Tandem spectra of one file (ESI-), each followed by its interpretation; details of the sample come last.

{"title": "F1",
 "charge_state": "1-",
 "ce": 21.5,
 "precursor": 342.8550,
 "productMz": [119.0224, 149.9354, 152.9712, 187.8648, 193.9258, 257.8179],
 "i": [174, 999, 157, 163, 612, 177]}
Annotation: Reads as inorganic or metal-containing ion. RT = 16.9 min

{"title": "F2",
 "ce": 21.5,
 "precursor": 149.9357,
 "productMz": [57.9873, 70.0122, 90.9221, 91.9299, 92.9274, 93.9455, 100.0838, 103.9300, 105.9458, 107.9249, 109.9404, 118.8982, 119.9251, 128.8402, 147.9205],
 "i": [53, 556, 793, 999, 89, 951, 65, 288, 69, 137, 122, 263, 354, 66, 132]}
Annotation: Reads as inorganic or metal-containing ion. RT = 16.9 min

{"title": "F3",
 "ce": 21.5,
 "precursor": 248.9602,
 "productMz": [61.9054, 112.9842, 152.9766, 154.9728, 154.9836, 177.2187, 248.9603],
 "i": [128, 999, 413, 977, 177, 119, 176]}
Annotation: Reads as inorganic or metal-containing ion. RT = 16.9 min

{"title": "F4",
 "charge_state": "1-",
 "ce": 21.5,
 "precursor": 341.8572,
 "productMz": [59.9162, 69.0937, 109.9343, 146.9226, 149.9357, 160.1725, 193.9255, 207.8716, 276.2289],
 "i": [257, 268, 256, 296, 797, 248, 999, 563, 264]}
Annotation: Reads as inorganic or metal-containing ion. RT = 16.9 min

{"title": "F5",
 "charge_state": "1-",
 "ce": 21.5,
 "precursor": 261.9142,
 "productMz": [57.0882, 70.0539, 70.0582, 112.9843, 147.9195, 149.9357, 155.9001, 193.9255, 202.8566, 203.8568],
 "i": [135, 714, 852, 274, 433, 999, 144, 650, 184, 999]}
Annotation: Reads as inorganic or metal-containing ion. A better scan would help confirm this. RT = 16.9 min

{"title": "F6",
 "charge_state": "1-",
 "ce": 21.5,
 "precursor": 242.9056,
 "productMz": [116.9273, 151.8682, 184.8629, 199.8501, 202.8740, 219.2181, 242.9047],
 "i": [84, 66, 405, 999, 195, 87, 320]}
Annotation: Reads as inorganic or metal-containing ion. RT = 16.9 min

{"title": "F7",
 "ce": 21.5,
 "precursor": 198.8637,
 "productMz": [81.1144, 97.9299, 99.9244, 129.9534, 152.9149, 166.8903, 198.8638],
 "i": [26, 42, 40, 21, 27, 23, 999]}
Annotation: Reads as inorganic or metal-containing ion. RT = 16.9 min

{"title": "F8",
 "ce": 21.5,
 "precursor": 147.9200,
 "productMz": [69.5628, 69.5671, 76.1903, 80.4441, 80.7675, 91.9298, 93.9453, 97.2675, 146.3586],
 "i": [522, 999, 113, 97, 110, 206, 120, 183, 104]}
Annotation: Reads as inorganic or metal-containing ion. A better scan would help confirm this. RT = 16.9 min

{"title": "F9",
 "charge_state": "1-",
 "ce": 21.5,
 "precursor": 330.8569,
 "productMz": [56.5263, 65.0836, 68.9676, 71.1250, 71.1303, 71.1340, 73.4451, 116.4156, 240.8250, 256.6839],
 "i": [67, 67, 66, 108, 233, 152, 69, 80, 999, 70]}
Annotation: Reads as inorganic or metal-containing ion. A better scan would help confirm this. RT = 16.9 min

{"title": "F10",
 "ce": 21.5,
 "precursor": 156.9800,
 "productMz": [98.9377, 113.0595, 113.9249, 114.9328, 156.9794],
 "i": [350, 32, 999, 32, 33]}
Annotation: Reads as inorganic or metal-containing ion. RT = 16.9 min

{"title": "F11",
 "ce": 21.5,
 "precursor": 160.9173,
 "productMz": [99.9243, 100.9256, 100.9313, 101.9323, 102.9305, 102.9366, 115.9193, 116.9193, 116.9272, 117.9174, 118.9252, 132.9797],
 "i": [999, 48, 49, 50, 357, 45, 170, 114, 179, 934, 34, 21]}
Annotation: Reads as inorganic or metal-containing ion. The spectrum may be mixed. RT = 16.9 min

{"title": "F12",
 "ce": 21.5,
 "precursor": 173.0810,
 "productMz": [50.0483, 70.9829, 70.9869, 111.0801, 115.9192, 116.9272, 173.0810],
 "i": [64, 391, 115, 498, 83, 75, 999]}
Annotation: Reads as inorganic or metal-containing ion. A better scan would help confirm this. RT = 16.9 min

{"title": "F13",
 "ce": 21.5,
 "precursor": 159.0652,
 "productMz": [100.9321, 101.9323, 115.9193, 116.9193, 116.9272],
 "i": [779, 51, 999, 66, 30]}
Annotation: Reads as inorganic or metal-containing ion. The spectrum may be mixed. RT = 16.9 min

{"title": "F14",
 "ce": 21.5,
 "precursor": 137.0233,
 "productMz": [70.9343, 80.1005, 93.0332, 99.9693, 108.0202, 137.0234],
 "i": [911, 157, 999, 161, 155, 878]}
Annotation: Reads as inorganic or metal-containing ion. A better scan would help confirm this. The spectrum may be mixed. RT = 16.9 min

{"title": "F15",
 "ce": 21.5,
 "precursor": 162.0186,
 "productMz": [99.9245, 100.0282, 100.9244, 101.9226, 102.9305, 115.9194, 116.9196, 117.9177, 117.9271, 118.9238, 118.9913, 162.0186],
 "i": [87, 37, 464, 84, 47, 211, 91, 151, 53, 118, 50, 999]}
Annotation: Reads as inorganic or metal-containing ion. RT = 16.9 min

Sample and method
Organism: Solanum lycopersicum
Mass spectrometer: Thermo Q Exactive Plus Orbitrap
Treatment: control (no waterlogging)
Strain: Moneymaker
Method: C30 reversed phase, negative mode
Material: roots
Extract: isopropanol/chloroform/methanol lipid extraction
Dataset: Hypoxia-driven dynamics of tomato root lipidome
